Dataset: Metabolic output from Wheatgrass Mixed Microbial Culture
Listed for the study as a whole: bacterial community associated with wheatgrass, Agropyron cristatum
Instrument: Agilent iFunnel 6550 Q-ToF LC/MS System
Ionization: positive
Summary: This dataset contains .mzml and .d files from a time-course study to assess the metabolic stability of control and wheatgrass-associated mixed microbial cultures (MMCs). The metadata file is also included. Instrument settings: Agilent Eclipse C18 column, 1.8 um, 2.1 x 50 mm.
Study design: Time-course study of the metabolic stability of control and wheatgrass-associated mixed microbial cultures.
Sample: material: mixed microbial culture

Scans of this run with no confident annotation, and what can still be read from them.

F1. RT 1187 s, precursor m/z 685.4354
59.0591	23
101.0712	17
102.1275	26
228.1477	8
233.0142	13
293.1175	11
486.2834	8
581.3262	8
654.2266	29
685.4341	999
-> Fragments with one fitting formula: 102.1275 C6H16N+, 101.0712 C4H9N2O+. Formula: undetermined. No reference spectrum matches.

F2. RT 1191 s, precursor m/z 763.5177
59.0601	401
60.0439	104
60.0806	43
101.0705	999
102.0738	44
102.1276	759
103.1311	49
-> Fragments with one fitting formula: 102.1276 C6H16N+, 101.0705 C4H9N2O+, 60.0439 C2H6NO+, 59.0601 C2H7N2+. Formula: undetermined. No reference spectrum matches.

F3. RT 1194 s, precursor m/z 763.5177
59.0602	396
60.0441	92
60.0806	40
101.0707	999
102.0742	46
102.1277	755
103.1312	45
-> Fragments with one fitting formula: 102.1277 C6H16N+, 101.0707 C4H9N2O+, 60.0441 C2H6NO+, 59.0602 C2H7N2+. Formula: undetermined. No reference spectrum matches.

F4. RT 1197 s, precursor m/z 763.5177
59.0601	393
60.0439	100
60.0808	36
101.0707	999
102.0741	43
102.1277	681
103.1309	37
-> Fragments with one fitting formula: 102.1277 C6H16N+, 101.0707 C4H9N2O+, 60.0439 C2H6NO+, 59.0601 C2H7N2+. Formula: undetermined. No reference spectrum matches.

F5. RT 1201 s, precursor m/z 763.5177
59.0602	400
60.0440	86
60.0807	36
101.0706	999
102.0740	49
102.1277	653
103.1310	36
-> Fragments with one fitting formula: 102.1277 C6H16N+, 101.0706 C4H9N2O+, 60.0440 C2H6NO+, 59.0602 C2H7N2+. Formula: undetermined. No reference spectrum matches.

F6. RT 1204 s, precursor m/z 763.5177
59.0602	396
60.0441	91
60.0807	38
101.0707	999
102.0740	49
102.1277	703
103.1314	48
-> Fragments with one fitting formula: 102.1277 C6H16N+, 101.0707 C4H9N2O+, 60.0441 C2H6NO+, 59.0602 C2H7N2+. Formula: undetermined. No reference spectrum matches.

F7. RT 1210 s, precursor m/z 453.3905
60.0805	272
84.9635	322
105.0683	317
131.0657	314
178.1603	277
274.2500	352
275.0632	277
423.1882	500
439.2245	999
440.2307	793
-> Fragments with one fitting formula: 60.0805 C3H10N+. Formula: undetermined. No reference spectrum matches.

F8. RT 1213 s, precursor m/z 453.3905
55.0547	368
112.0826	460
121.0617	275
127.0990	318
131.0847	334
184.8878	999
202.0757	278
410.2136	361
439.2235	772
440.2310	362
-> Fragments with one fitting formula: 131.0847 C10H11+, 55.0547 C4H7+. Formula: undetermined. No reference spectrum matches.

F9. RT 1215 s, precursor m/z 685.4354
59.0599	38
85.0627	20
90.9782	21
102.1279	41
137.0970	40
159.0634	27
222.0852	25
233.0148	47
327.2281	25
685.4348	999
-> Fragments with one fitting formula: 102.1279 C6H16N+, 59.0599 C2H7N2+. Formula: undetermined. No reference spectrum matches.

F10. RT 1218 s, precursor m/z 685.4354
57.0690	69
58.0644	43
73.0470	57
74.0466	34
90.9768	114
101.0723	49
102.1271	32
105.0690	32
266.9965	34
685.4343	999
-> Fragments with one fitting formula: 105.0690 C8H9+, 102.1271 C6H16N+, 58.0644 C3H8N+, 57.0690 C4H9+. Formula: undetermined. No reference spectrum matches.

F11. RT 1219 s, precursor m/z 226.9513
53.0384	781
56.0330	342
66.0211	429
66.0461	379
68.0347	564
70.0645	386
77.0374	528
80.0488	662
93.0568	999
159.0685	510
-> Formula: undetermined. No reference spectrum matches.

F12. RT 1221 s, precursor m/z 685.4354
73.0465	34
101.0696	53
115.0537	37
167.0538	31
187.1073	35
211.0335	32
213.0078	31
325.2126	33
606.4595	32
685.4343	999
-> Fragments with one fitting formula: 115.0537 C9H7+. Formula: undetermined. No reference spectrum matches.

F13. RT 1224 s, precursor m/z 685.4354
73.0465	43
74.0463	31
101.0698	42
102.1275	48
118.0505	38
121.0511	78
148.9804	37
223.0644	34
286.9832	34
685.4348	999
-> Fragments with one fitting formula: 102.1275 C6H16N+. Formula: undetermined. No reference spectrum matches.

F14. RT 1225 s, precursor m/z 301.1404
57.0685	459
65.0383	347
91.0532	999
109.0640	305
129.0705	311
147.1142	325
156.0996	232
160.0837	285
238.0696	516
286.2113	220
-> Ion formula probably C16H22NaO4+.
Peak formulas, by exact mass: 65.0383: C5H5+; 91.0532: C7H7+; 109.0640: C7H9O+; 129.0705: C10H9+

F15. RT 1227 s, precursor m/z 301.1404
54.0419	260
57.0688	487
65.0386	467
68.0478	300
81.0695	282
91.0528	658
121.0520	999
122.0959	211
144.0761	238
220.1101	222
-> Ion formula probably C16H22NaO4+.

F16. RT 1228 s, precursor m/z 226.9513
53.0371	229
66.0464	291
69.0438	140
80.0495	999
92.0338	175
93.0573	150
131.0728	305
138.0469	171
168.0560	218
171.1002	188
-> Formula: undetermined. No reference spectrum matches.

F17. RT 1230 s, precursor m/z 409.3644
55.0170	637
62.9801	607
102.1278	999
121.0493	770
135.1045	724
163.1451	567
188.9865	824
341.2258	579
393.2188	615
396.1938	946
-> Fragments with one fitting formula: 102.1278 C6H16N+, 55.0170 C3H3O+. Formula: undetermined. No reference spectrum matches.

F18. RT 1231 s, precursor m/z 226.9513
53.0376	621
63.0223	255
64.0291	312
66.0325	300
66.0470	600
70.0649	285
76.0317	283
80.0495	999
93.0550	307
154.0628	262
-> Formula: undetermined. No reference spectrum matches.

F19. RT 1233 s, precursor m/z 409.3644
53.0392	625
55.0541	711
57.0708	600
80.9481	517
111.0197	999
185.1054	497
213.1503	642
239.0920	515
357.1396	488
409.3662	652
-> Fragments with one fitting formula: 55.0541 C4H7+, 53.0392 C4H5+. Formula: undetermined. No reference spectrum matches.

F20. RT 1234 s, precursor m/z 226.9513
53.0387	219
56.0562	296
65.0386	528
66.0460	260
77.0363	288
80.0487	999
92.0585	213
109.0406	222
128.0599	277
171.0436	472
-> Formula: undetermined. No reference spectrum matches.

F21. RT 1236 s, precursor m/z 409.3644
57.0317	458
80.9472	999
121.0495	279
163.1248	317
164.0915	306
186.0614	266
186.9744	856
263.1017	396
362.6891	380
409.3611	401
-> Fragments with one fitting formula: 121.0495 C4H9O4+. Formula: undetermined. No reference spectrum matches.

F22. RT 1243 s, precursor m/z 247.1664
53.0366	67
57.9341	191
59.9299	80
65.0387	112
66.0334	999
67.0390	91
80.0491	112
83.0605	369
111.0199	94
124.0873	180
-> Ion formula probably C12H19N6+. A better scan would help confirm this.
Peak formulas, by exact mass: 65.0387: C5H5+; 66.0334: C4H4N+; 80.0491: C5H6N+; 83.0605: C4H7N2+; 124.0873: C6H10N3+
Possible structures for C6H9N3 [2M+H]+ (probability): Cyanomethine, Cc1cc(N)nc(C)n1, p=0.24; other, p=0.76

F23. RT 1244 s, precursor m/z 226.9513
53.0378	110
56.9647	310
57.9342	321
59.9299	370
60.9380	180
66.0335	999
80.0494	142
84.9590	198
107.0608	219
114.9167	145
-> Formula: undetermined. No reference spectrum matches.

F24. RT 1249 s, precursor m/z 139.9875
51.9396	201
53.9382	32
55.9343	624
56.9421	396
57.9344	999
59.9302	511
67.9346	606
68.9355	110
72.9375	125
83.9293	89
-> Likely inorganic or metal-containing ion.

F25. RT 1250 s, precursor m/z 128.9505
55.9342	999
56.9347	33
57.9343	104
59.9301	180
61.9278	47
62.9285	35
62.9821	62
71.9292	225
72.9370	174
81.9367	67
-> Likely inorganic or metal-containing ion.

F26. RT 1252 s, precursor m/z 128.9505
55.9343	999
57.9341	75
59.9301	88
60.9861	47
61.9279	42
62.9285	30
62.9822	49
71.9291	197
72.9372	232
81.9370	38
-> Likely inorganic or metal-containing ion.

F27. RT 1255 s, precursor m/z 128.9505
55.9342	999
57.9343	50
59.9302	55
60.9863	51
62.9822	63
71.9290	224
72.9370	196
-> Likely inorganic or metal-containing ion.

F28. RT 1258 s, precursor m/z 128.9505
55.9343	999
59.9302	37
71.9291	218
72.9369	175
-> Likely inorganic or metal-containing ion.

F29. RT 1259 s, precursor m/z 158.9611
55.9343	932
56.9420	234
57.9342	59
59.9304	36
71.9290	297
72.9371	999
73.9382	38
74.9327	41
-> Likely inorganic or metal-containing ion.

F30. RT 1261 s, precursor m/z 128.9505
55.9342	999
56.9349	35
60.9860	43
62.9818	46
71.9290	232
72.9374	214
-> Likely inorganic or metal-containing ion.

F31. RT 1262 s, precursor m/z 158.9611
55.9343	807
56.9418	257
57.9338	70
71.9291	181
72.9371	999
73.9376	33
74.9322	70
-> Likely inorganic or metal-containing ion.

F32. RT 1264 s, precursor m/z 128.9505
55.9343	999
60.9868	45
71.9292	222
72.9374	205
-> Likely inorganic or metal-containing ion.

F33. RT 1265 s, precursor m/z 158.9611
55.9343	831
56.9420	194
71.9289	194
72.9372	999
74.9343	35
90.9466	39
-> Likely inorganic or metal-containing ion.

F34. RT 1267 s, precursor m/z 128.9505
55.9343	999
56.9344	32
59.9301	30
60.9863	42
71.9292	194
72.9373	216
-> Likely inorganic or metal-containing ion.
